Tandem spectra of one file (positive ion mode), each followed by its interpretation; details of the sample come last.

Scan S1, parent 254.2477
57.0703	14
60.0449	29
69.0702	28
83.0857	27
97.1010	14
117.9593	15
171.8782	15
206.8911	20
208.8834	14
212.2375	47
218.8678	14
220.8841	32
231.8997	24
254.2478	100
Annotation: Ion formula C16H32NO+; adduct and structure open. This scan alone may not settle the call. Observed at 11.8 min.

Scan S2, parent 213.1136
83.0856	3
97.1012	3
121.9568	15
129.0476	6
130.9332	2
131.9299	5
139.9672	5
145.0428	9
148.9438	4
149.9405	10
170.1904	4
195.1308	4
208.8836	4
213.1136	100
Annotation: Ion formula C12H13N4+; adduct and structure open. Another ion of the same compound would help confirm this. Observed at 11.8 min.

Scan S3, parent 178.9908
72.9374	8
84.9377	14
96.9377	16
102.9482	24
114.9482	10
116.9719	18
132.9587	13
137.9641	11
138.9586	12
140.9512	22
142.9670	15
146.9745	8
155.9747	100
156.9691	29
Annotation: Likely inorganic or metal-containing ion. Confidence 0.80. Observed at 11.8 min.

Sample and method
Sample origin: Mus musculus
Mass spectrometer: Q Exactive
Study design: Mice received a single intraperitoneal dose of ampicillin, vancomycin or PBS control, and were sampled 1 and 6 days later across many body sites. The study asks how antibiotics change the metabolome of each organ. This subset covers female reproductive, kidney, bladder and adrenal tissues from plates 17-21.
Sample: material: ovary; extract: methanol-water (1:1); sex: female; method: C18 reverse phase, positive ESI, Q Exactive
Data set: ABX 3D Mouse Plates 17-21
MassIVE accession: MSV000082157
